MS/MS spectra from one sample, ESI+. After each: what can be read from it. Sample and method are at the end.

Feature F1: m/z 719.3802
126.0221; 55 C2H8NO3S+ / 126.0568; 321 /
138.0529; 46 / 168.0703; 65 C5H14NO3S+ /
186.0755; 212 C8H12NO4+ / 204.0381; 44 /
204.0873; 999 C8H14NO5+ / 205.0889; 74 /
222.0907; 53 C15H12NO+ / 248.1022; 46 /
337.2505; 49 / 462.2645; 159 /
463.2787; 47
ID: Tentative composition C34H59N2O12S+. tR 235 s.

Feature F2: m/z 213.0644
140.0489; 110 C10H6N+ loss of C2H3NO2 / 167.0593; 186 C11H7N2+ loss of CH2O2 /
185.0715; 999 C11H9N2O+ loss of CO / 186.0746; 117 /
213.0641; 56 C12H9N2O2+ (precursor)
ID: Likely formula C12H8N2O2 ([M+H]+, ion C12H9N2O2+). This scan alone may not settle the call. tR 150 s.
Chance of each structure for C12H8N2O2 [M+H]+: 9H-beta-carboline-3-carboxylic acid, O=C(O)c1cc2c3ccccc3nc-2c[nH]1: 0.11; 9H-pyrido[3,4-b]indole-3-carboxylic acid, O=C(O)c1cc2c(cn1)[nH]c1ccccc12: 0.04; none of these: 0.85

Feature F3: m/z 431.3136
137.0452; 999 / 145.1014; 198 C11H13+ /
147.1138; 121 / 159.1160; 117 C12H15+ /
171.1192; 102 / 187.1486; 108 C14H19+ /
213.1624; 222 C16H21+ / 227.1797; 161 C17H23+ /
241.1985; 118 / 254.2041; 153 /
255.2094; 170 C19H27+ / 367.2989; 195 C26H39O+ loss of CH2O2 + H2O /
413.3027; 641 C27H41O3+ loss of H2O / 414.3026; 168
ID: Ion formula C27H43O4+; adduct and structure open. This scan alone may not settle the call. tR 313 s.

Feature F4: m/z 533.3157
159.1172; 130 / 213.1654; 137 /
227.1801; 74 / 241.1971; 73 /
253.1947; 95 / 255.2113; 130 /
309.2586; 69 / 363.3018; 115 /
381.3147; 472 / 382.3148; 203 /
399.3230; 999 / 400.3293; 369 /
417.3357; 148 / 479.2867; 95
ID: Ion formula C27H49O8S+; adduct and structure open. Some main peaks are unassigned, so the spectrum may be mixed. tR 291 s.

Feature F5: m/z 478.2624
126.0223; 769 C2H8NO3S+ / 159.1193; 339 C9H19S+ /
183.1195; 254 C11H19S+ / 199.1463; 577 C15H19+ /
208.0654; 804 C7H14NO4S+ / 209.1334; 443 C16H17+ /
211.1454; 334 / 213.1638; 635 C16H21+ /
225.1662; 297 C14H25S+ / 227.1440; 591 /
319.2413; 492 C24H31+ / 335.2376; 290 /
337.2518; 999 C24H33O+ / 462.2672; 653
ID: Tentative composition C26H40NO5S+. This scan alone may not settle the call. tR 254 s.

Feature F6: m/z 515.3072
109.0989; 144 / 145.1030; 232 C8H17S+ /
199.1476; 146 C15H19+ / 213.1649; 295 /
215.1828; 141 C13H27S+ / 241.1960; 184 /
253.1964; 184 / 255.2092; 209 C19H27+ /
337.2488; 196 / 381.3150; 546 C24H45OS+ /
382.3159; 229 / 399.3218; 999 /
400.3374; 251 / 462.2614; 171
ID: Tentative composition C27H47O7S+. Likely class: Steroids and steroid derivatives. This scan alone may not settle the call. tR 293 s.

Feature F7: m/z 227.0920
137.0705; 47 / 140.0439; 81 /
155.0650; 51 / 167.0606; 149 C11H7N2+ loss of CH4N2O /
184.0881; 615 C11H10N3+ loss of HNCO / 185.0714; 580 C11H9N2O+ loss of CH2N2 /
186.0757; 101 / 210.0047; 54 /
210.0277; 54 / 210.0673; 999 C12H8N3O+ loss of NH3 /
211.0670; 137
ID: Likely formula C12H10N4O ([M+H]+, ion C12H11N4O+). tR 184 s.
Chance of each structure for C12H10N4O [M+H]+: 2-amino-7-methyl-3H-pyrimido[4,5-b]quinolin-4-one, Cc1ccc2nc3nc(N)[nH]c(=O)c3cc2c1: 0.05; 2-amino-5-phenyl-3,7-dihydropyrrolo[2,3-d]pyrimidin-4-one, Nc1nc2[nH]cc(-c3ccccc3)c2c(=O)[nH]1: 0.04; 2-amino-6-phenyl-3,7-dihydropyrrolo[2,3-d]pyrimidin-4-one, Nc1nc2[nH]c(-c3ccccc3)cc2c(=O)[nH]1: 0.04; 2-amino-9-methyl-3H-pyrimido[4,5-b]quinolin-4-one, Cc1cccc2cc3c(=O)[nH]c(N)nc3nc12: 0.04; none of these: 0.83

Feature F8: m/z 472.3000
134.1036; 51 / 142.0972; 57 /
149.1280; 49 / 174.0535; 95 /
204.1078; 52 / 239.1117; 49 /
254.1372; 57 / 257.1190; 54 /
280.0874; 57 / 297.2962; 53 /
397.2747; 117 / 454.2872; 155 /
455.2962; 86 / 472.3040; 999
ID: Ion formula C26H43NNaO5+; adduct and structure open. This scan alone may not settle the call. tR 303 s.

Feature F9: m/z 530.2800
126.0234; 184 C2H8NO3S+ / 169.1013; 160 C13H13+ /
208.0669; 154 / 211.1507; 307 C13H23S+ /
213.1645; 109 C16H21+ / 269.1518; 109 C18H21O2+ /
333.2214; 235 / 334.2158; 124 C23H28NO+ /
351.2309; 999 C24H31O2+ / 352.2333; 227 /
369.2371; 239 / 370.2474; 118 C16H36NO8+ /
476.2508; 133 C26H38NO5S+ loss of 3 H2O / 494.2606; 155 C26H40NO6S+ loss of 2 H2O
ID: Tentative composition C26H44NO8S+. Likely class: Steroids and steroid derivatives. tR 234 s.

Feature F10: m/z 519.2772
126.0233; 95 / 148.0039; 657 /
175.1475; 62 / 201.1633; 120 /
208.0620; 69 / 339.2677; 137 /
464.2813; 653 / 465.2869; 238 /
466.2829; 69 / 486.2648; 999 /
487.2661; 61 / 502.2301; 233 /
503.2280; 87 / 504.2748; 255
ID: Tentative composition C27H44NaO6S+. This ion alone may not settle the call. Some main peaks are unassigned, so the spectrum may be mixed. tR 283 s.

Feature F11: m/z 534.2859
142.0914; 53 / 148.0023; 999 /
148.1001; 57 / 149.9982; 107 C5H5NNaOS+ /
160.1174; 54 / 184.0736; 104 C10H11NNaO+ /
249.1686; 56 / 359.2104; 73 /
477.2585; 64 / 484.1887; 152 /
484.2522; 338 / 485.2433; 126 /
502.2514; 106 / 503.2617; 85
ID: Tentative composition C27H45NNaO6S+. This scan alone may not settle the call. tR 313 s.

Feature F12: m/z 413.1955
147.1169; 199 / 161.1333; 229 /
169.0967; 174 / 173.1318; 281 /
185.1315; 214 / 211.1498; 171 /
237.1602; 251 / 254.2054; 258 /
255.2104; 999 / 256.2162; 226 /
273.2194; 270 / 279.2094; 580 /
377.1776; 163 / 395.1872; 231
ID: Losses from the precursor: H2O to 395.1872, 2 H2O to 377.1776. Formula candidates: C24H30ClN2O2+ 0.36. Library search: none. tR 232 s.

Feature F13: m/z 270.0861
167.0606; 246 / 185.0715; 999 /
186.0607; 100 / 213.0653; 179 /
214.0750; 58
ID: Formula candidates: C12H17NO4P+ 0.11. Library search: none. tR 198 s.

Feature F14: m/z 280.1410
126.0146; 50 / 149.0221; 61 /
152.0582; 169 / 153.0197; 108 /
163.0844; 52 / 164.0585; 377 /
173.0627; 57 / 176.0587; 76 /
176.1135; 61 C5H14N5O2+ / 217.1727; 54 /
218.1112; 88 / 234.1354; 999 C11H16N5O+ loss of CH2O2 /
235.1212; 223 C11H15N4O2+ loss of CH3NO / 240.0750; 51
ID: Likely formula C12H17N5O3 ([M+H]+, ion C12H18N5O3+). tR 195 s.

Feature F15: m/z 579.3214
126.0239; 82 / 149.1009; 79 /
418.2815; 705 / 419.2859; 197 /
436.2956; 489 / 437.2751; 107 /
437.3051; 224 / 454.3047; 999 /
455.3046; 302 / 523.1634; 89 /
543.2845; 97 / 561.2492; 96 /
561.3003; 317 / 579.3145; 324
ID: Formula candidates: C29H47N4O6S+ 0.14. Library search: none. tR 234 s.

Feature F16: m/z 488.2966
319.2430; 13 / 337.2466; 25 /
338.2619; 12 / 395.2622; 9 /
412.2836; 27 / 413.2001; 14 /
413.2653; 102 C24H38NaO4+ loss of C2H5NO2 / 414.2766; 27 /
430.2901; 10 C24H41NNaO4+ loss of C2H2O2 / 470.2027; 12 /
470.2887; 95 C26H41NNaO5+ loss of H2O / 471.2831; 22 /
486.2449; 20 / 488.2964; 999 C26H43NNaO6+ (precursor)
ID: [M+Na]+ of C26H43NO6; best candidate, uncertain: glycocholic acid, CC(CCC(=O)NCC(=O)O)C1CCC2C3C(O)CC4CC(O)CCC4(C)C3CC(O)C12C. Likely class: Steroids and steroid derivatives. tR 273 s.
Chance of each structure for C26H43NO6 [M+Na]+: glycocholic acid, CC(CCC(=O)NCC(=O)O)C1CCC2C3C(O)CC4CC(O)CCC4(C)C3CC(O)C12C: 0.55; CC(CCC(=O)NCC(=O)O)C1CCC2C3CC(O)C4CC(O)CCC4(C)C3CC(O)C12C: 0.04; none of these: 0.41

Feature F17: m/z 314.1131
120.0794; 152 C8H10N+ / 140.0275; 56 /
167.0577; 80 / 168.0627; 47 /
185.0728; 999 C11H9N2O+ / 186.0744; 72 /
195.0515; 109 / 213.0661; 242 C12H9N2O2+ /
214.0685; 115 / 293.0645; 40
ID: [M+H]+ of C16H15N3O4; best candidate, uncertain: CC(O)C(NC(=O)c1cc2c(cn1)[nH]c1ccccc12)C(=O)O. tR 213 s.
Chance of each structure for C16H15N3O4 [M+H]+: CC(O)C(NC(=O)c1cc2c(cn1)[nH]c1ccccc12)C(=O)O: 0.69; none of these: 0.31

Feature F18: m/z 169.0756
96.0763; 19 / 115.0551; 168 C9H7+ loss of C2H2N2 /
116.0579; 28 / 140.1263; 19 /
142.0635; 43 C10H8N+ loss of HCN / 169.0769; 999 C11H9N2+ (precursor)
ID: [M+H]+ of C11H8N2; best candidate, uncertain: Norharman, c1ccc2c(c1)[nH]c1cnccc12. tR 152 s.
Chance of each structure for C11H8N2 [M+H]+: Norharman, c1ccc2c(c1)[nH]c1cnccc12: 0.52; 5-Carboline, c1ccc2c(c1)[nH]c1ccncc12: 0.04; none of these: 0.44

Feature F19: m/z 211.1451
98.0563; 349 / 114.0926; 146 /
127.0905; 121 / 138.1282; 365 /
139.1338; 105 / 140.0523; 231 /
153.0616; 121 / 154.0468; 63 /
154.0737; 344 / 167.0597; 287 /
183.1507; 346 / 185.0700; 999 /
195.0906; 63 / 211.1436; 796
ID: Ion formula C11H19N2O2+; adduct and structure open. This scan alone may not settle the call. Some main peaks are unassigned, so the spectrum may be mixed. tR 173 s.

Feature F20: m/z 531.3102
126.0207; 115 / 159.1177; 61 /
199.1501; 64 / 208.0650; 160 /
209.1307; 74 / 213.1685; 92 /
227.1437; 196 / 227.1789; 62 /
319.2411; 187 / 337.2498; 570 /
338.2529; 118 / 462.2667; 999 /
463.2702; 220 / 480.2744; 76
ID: Ion formula C26H47N2O7S+; adduct and structure open. This scan alone may not settle the call. tR 254 s.

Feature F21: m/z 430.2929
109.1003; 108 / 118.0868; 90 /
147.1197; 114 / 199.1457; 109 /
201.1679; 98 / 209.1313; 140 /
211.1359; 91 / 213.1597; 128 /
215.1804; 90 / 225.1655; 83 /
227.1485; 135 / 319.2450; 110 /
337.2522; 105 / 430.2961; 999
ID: Tentative composition C26H40NO4+. This scan alone may not settle the call. tR 275 s.

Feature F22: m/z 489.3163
415.3159; 44 C25H44NaO3+ loss of C2H2O3 / 427.3206; 702 C26H44NaO3+ loss of CH2O3 /
428.3184; 136 / 443.3132; 124 C26H44NaO4+ loss of CH2O2 /
444.2873; 43 / 444.3331; 43 /
445.3285; 168 C26H46NaO4+ loss of CO2 / 471.1649; 41 /
471.2253; 79 / 471.3089; 999 C27H44NaO5+ loss of H2O /
472.3080; 265 / 487.3005; 47 /
489.3180; 802 C27H46NaO6+ (precursor)
ID: Likely formula C27H46O6 ([M+Na]+, ion C27H46NaO6+). Likely class: Steroids and steroid derivatives. tR 314 s.
Chance of each structure for C27H46O6 [M+Na]+: CC(CCC(O)C(C)C(=O)O)C1CCC2C3C(O)CC4CC(O)CCC4(C)C3CC(O)C12C: 0.07; CC(CCCC(C)(O)C(=O)O)C1CCC2C3C(O)CC4CC(O)CCC4(C)C3CC(O)C12C: 0.05; none of these: 0.88

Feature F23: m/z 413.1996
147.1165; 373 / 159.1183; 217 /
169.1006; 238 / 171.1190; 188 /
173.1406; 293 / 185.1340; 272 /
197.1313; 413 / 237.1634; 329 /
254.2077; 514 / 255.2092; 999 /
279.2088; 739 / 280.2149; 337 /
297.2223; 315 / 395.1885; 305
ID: Losses from the precursor: H2O to 395.1885. Formula candidates: C22H29N4O2S+ 0.33. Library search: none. tR 233 s.

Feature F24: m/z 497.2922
126.0177; 246 / 145.1011; 335 C11H13+ /
159.1172; 436 C12H15+ / 161.1307; 280 C12H17+ /
201.1651; 298 / 213.1634; 281 C16H21+ /
215.1798; 424 C16H23+ / 227.1811; 222 /
339.2673; 237 C24H35O+ / 381.3127; 999 /
382.3131; 267 / 399.3256; 829 C27H43O2+ loss of H2O4S /
417.3291; 354 / 464.2834; 521
ID: Ion formula C27H45O6S+; adduct and structure open. Likely class: Steroids and steroid derivatives. tR 294 s.

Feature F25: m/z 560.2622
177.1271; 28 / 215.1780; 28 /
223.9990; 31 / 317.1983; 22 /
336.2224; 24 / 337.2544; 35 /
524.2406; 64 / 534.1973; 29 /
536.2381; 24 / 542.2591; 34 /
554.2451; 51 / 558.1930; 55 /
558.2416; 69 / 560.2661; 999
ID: Losses from the precursor: 2 H2O to 524.2406. No formula scored well. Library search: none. tR 262 s.

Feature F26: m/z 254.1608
98.0607; 66 C5H8NO+ / 110.0712; 60 C5H8N3+ /
125.0711; 102 C6H9N2O+ / 167.1175; 140 C9H15N2O+ loss of C2H5N3O /
169.1335; 59 C9H17N2O+ loss of C2H3N3O / 195.1133; 999 C10H15N2O2+ loss of CH5N3 /
196.1150; 51 / 197.1274; 100 C10H17N2O2+ loss of CH3N3 /
254.1597; 43 C11H20N5O2+ (precursor)
ID: Tentatively Verpacamide A, NC(N)=NCCCC1NC(=O)C2CCCN2C1=O or a related isomer (C11H19N5O2, [M+H]+). Likely class: Carboxylic acids and derivatives. tR 28 s.
Chance of each structure for C11H19N5O2 [M+H]+: Verpacamide A, NC(N)=NCCCC1NC(=O)C2CCCN2C1=O: 0.53; none of these: 0.47

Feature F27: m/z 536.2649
148.0033; 999 / 149.0079; 46 /
150.0004; 53 / 375.2267; 61 /
376.2300; 45 / 393.2359; 151 /
411.1635; 45 / 411.2473; 810 C24H36NaO4+ /
412.2538; 223 C22H38NO4S+ / 413.2594; 43 /
500.2386; 131 / 518.2523; 200 C26H41NNaO6S+ loss of H2O /
536.2642; 200 C26H43NNaO7S+ (precursor)
ID: Tentatively CC(CCC(=O)NCCS(=O)(=O)O)C1CCC2C3C(O)CC4CC(O)CCC4(C)C3CC(=O)C12C or a related isomer (C26H43NO7S, [M+Na]+). Likely class: Steroids and steroid derivatives. tR 242 s.

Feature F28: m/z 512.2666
126.0226; 498 C2H8NO3S+ / 159.1191; 245 C9H19S+ /
199.1497; 309 / 208.0629; 339 C7H14NO4S+ /
209.1291; 323 / 211.1504; 173 C13H23S+ /
213.1601; 190 / 227.1442; 439 /
241.1908; 196 / 295.2426; 168 /
319.2355; 295 / 335.2305; 165 /
337.2474; 790 / 462.2669; 999
ID: Tentative composition C26H42NO7S+. tR 265 s.

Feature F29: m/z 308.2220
122.0613; 59 C7H8NO+ / 136.0758; 95 C8H10NO+ /
179.1306; 142 / 180.1414; 29 /
192.1313; 41 / 206.1586; 29 /
262.2169; 110 C17H28NO+ loss of CH2O2 / 263.2160; 33 /
290.2108; 629 C18H28NO2+ loss of H2O / 291.2129; 149 /
308.2207; 999 C18H30NO3+ (precursor)
ID: Likely formula C18H29NO3 ([M+H]+, ion C18H30NO3+). This scan alone may not settle the call. tR 240 s.

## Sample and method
Source given for the study: animalia
Instrument: maXis
Preparation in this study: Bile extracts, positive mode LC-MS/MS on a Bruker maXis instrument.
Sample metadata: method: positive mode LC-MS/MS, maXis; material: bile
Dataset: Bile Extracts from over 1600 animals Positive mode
Keywords: Bile Acids, Animals, Bile Salts
